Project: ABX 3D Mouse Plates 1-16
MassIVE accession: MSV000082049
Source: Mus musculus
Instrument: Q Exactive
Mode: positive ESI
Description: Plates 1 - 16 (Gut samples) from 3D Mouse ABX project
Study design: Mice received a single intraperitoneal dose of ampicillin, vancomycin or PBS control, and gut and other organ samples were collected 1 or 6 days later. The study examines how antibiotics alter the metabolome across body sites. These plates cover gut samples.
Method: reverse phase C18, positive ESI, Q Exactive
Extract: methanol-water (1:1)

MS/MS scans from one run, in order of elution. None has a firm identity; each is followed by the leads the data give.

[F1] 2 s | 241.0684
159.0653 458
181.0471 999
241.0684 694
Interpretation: Losses from the precursor: C2H4O2 to 181.0471. Tentatively triacetin, CC(=O)OCC(COC(C)=O)OC(C)=O (C9H14O6, [M+Na]+). (p = 0.55).
Structure candidates for C9H14O6 [M+Na]+, most likely first: triacetin, CC(=O)OCC(COC(C)=O)OC(C)=O, p=0.55; dimethyl 3-acetyloxypentanedioate, COC(=O)CC(CC(=O)OC)OC(C)=O, p=0.06; other, p=0.39

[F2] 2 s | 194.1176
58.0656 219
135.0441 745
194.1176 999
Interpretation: Losses from the precursor: C3H9N to 135.0441. Peaks explained: 135.0441 C8H7O2+, 58.0656 C3H8N+. Tentatively (4-carboxyphenyl)methyl-trimethylazanium, C[N+](C)(C)Cc1ccc(C(=O)O)cc1 (C11H16NO2, [M]+). (p = 0.58).
Structure candidates for C11H16NO2 [M]+, most likely first: (4-carboxyphenyl)methyl-trimethylazanium, C[N+](C)(C)Cc1ccc(C(=O)O)cc1, p=0.58; (3-carboxyphenyl)methyl-trimethylazanium, C[N+](C)(C)Cc1cccc(C(=O)O)c1, p=0.06; other, p=0.36

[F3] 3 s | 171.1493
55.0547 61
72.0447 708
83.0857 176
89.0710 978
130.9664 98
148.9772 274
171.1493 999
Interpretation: Assigned ions: 89.0710 C3H9N2O+, 83.0857 C6H11+, 72.0447 C3H6NO+, 55.0547 C4H7+. Likely formula C9H18N2O ([M+H]+, ion C9H19N2O+). (p = 0.89).
Structure candidates for C9H18N2O [M+H]+, most likely first: 3-Cyclohexyl-1,1-dimethylurea, CN(C)C(=O)NC1CCCCC1, p=0.28; other, p=0.72

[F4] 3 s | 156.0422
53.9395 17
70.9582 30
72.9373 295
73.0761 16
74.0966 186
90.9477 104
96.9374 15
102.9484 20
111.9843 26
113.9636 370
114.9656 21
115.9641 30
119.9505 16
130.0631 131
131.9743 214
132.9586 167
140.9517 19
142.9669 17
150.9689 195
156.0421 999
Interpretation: Likely inorganic or metal-containing ion. A better scan would help confirm this. (p = 0.78)

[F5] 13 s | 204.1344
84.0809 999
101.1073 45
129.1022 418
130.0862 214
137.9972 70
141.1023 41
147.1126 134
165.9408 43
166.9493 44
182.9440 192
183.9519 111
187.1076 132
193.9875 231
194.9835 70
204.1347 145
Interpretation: Losses from the precursor: NH3 to 187.1076, C2H5NO2 to 129.1022. [M+H]+ of C8H17N3O3; probably GK dipeptide, NCCCCC(NC(=O)CN)C(=O)O or a near isomer. Likely class: Carboxylic acids and derivatives. (p = 0.74).
Structure candidates for C8H17N3O3 [M+H]+, most likely first: GK dipeptide, NCCCCC(NC(=O)CN)C(=O)O, p=0.74; other, p=0.26

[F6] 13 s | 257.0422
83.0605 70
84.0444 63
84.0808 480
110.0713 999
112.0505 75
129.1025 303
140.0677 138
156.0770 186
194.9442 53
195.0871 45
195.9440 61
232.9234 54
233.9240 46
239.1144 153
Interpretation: Small ions: 156.0770 C6H10N3O2+, 112.0505 C4H6N3O+, 110.0713 C5H8N3+, 84.0444 C4H6NO+, 83.0605 C4H7N2+. Often a marker: 110.0713 (histidine immonium); isomers are possible. No confident formula. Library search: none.

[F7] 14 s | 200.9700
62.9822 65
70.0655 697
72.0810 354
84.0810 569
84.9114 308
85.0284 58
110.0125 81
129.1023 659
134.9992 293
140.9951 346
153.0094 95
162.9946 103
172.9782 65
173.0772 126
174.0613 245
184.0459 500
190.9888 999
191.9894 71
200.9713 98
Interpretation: No confident formula. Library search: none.

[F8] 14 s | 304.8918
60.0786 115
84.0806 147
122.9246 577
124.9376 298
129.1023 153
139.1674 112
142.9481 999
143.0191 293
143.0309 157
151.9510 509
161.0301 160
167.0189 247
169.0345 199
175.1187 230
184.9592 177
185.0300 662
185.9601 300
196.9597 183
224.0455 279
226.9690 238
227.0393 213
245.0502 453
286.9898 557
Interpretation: Likely inorganic or metal-containing ion. A better scan would help confirm this. (p = 0.72)

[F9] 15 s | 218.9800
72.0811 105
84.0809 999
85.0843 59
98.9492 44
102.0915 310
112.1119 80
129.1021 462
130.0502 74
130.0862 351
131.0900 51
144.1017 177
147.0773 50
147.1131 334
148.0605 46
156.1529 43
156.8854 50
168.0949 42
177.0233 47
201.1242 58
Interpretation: Likely inorganic or metal-containing ion. A better scan would help confirm this. (p = 0.78)

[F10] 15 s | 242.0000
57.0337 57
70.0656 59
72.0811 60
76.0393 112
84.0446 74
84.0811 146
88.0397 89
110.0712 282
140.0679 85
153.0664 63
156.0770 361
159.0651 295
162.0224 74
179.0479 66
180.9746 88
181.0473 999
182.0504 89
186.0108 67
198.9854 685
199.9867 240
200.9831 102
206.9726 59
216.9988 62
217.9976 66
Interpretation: Likely inorganic or metal-containing ion. A better scan would help confirm this. (p = 0.78)

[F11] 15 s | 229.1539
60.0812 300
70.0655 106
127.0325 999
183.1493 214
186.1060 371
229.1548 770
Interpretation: Losses from the precursor: CH2O2 to 183.1493. Composition C11H21N2O3+; not identified further. A better scan would help confirm this.

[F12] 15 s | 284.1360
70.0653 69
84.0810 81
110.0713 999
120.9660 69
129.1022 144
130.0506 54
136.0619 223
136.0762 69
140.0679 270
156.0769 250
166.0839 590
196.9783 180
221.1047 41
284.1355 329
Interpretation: Best ion formula, uncertain: C11H18N5O4+. Another ion of the same compound would help confirm this. (p = 0.55)

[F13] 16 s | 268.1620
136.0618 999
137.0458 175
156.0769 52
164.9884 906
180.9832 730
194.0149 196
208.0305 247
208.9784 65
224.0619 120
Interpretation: Best ion formula, uncertain: C11H23N3NaO3+. Another ion of the same compound would help confirm this. Some main peaks are unassigned, so the spectrum may be mixed.

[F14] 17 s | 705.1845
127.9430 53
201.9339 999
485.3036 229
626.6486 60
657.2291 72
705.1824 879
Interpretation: Composition C27H38NaO20+; not identified further. A better scan would help confirm this. Some main peaks are unassigned, so the spectrum may be mixed.

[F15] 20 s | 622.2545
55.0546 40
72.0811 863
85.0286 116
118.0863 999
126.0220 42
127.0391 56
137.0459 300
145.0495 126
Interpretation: Small ions: 137.0459 C5H5N4O+, 127.0391 C6H7O3+, 118.0863 C5H12NO2+, 85.0286 C4H5O2+, 72.0811 C4H10N+. Ranked ion formulas (unconfirmed): C28H40N5O9S+ (score 0.14, explains 93%). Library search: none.
